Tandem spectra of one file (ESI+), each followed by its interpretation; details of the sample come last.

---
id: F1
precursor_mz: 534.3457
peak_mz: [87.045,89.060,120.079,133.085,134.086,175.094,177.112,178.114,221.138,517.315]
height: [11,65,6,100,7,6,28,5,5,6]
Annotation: Small ions: 89.060 C4H9O2+, 87.045 C4H7O2+. Possible markers: 89.060 (polyethylene glycol unit). No formula scored well. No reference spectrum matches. It comes off at 3.6 min.

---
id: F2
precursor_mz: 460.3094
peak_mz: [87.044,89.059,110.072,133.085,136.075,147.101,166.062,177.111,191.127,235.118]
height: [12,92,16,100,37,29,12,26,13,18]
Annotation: Small ions: 87.044 C4H7O2+. No formula scored well. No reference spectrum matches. It comes off at 3.6 min.

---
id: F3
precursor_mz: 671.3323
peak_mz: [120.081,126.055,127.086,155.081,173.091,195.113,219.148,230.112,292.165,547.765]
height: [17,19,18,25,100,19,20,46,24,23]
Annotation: Small ions: 120.081 C8H10N+. Possible markers: 120.081 (phenylalanine immonium). No formula scored well. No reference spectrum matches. It comes off at 3.7 min.

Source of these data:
Organism or sample type: Homo sapiens
MS platform: maXis
Study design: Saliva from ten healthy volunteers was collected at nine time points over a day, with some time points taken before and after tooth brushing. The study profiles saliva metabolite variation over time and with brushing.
Time: time point 7
Extract: methanol
Material: saliva
Data set: SEED - Saliva Metabolomics
Repository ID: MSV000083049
